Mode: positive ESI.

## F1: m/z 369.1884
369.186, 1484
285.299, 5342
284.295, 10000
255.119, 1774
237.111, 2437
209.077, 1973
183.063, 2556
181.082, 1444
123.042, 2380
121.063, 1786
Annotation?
Tentative composition C19H29O7+. This spectrum alone may not be enough to confirm it. Much of the strong signal is not assigned to this ion. RT = 431 s

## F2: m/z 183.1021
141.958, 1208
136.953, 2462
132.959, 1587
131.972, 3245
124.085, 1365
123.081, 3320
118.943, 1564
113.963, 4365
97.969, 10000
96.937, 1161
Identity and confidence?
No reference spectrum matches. No confident formula. RT = 581 s

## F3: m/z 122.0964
122.096, 10000 [C8H12N+ (precursor)]
120.082, 1141
107.073, 1907 [C7H9N+•]
106.065, 1974 [C7H8N+ (CH4 lost)]
105.046, 399
95.049, 348
94.063, 333
81.070, 298 [C6H9+ (C2H3N lost)]
79.055, 1335 [C6H7+ (C2H5N lost)]
77.040, 280
Which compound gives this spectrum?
Likely formula C8H11N ([M+H]+, ion C8H12N+). A better scan would help confirm this. RT = 437 s.
Chance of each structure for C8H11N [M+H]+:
31% 2,4,6-Trimethylpyridine, Cc1cc(C)nc(C)c1
3% 2,3,6-trimethylpyridine, Cc1ccc(C)c(C)n1
66% something else

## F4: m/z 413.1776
411.200, 2083
255.119, 3801
251.089, 1904 [C11H16NaO5+]
237.112, 1788
223.095, 4497
209.079, 10000
193.085, 2446
183.063, 2507
179.069, 2152
123.042, 5288
What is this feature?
Likely formula C18H30O9 ([M+Na]+, ion C18H30NaO9+). A better scan would help confirm this. RT = 554 s

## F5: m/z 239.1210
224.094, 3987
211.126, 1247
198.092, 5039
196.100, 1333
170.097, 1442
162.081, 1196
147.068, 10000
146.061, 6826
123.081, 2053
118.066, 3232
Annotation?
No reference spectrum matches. No confident formula. Losses from the precursor: CO to 211.126. Fragments with one fitting formula: 118.066 C8H8N+. RT = 418 s

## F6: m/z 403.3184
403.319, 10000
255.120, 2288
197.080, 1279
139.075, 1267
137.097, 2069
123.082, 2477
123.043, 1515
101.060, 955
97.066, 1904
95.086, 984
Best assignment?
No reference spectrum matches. No confident formula. Fragments with one fitting formula: 101.060 C5H9O2+, 95.086 C7H11+. RT = 365 s

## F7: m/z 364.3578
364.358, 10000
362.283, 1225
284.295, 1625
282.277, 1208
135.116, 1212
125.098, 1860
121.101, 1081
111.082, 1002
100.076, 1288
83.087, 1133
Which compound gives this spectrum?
Tentative composition C24H46NO+. RT = 406 s

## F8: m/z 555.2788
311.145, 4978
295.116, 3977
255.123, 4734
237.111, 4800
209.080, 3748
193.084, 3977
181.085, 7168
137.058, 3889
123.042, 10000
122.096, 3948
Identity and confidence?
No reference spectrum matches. Ranked ion formulas (unconfirmed): C26H44NaO11+, score 0.09. Fragments with one fitting formula: 122.096 C8H12N+. RT = 454 s

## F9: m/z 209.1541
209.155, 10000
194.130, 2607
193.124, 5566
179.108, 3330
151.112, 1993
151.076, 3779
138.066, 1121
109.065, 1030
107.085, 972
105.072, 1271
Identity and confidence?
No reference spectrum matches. No confident formula. Fragments with one fitting formula: 151.112 C10H15O+, 109.065 C7H9O+. RT = 257 s

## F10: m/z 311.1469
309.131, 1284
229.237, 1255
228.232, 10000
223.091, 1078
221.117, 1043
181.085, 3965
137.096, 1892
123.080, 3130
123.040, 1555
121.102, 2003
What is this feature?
Tentative composition C14H24NaO6+. A better scan would help confirm this. RT = 377 s

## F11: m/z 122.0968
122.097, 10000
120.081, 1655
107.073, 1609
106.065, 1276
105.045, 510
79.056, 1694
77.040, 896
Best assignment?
Likely formula C8H11N ([M+H]+, ion C8H12N+). RT = 359 s

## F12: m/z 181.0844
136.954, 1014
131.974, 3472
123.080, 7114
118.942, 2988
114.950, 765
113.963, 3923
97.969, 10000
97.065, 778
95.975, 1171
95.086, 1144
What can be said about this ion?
Reads as inorganic or metal-containing ion. A better scan would help confirm this. RT = 592 s

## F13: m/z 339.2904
321.282, 4014
209.078, 4897
183.064, 4675
151.149, 4663
137.096, 7285 [C9H13O+]
123.116, 4263 [C9H15+]
123.080, 4690
111.081, 4800 [C7H11O+]
109.101, 10000 [C8H13+]
95.086, 4233 [C7H11+]
Identity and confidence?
Likely formula C21H38O3 ([M+H]+, ion C21H39O3+). RT = 334 s

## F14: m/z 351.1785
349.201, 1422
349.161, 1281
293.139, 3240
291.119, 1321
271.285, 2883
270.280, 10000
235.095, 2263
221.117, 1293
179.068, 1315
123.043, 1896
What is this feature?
Tentative composition C17H28NaO6+. This spectrum alone may not be enough to confirm it. RT = 414 s

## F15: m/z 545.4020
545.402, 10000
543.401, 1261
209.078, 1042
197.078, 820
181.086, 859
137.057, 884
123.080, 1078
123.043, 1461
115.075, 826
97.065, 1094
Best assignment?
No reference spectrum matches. No confident formula. Fragments with one fitting formula: 97.065 C6H9O+. RT = 362 s

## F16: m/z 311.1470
311.147, 2428 [C14H24NaO6+ (precursor)]
309.166, 1638
309.135, 2549
255.122, 1759
251.124, 2205 [C12H20NaO4+ (C2H4O2 lost)]
237.108, 2788
183.063, 3784
181.085, 10000
123.043, 4036
121.062, 3079
Annotation?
Tentative composition C14H24NaO6+. This spectrum alone may not be enough to confirm it. RT = 547 s

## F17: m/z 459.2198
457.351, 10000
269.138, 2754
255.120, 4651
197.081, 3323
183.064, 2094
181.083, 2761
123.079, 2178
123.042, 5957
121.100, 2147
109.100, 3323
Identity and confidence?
Probably not a sample metabolite as such: magnesium adduct ion, MgC16H38N3O8Cl+. RT = 401 s

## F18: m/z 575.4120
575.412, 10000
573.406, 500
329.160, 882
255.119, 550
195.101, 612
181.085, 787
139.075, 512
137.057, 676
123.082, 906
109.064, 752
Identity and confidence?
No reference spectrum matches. No confident formula. RT = 346 s

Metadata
Organism: Phaeoacremonium parasiticum
MS platform: impact HD
Preparation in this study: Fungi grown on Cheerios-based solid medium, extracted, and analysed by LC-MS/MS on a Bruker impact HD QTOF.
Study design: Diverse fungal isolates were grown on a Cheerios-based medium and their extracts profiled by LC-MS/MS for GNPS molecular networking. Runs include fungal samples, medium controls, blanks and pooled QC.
Material: fungal culture extract
Medium: Cheerios-based medium
Dataset: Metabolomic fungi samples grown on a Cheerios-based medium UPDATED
Tags: Metabolomic, fungi, Microbes, Cheerios
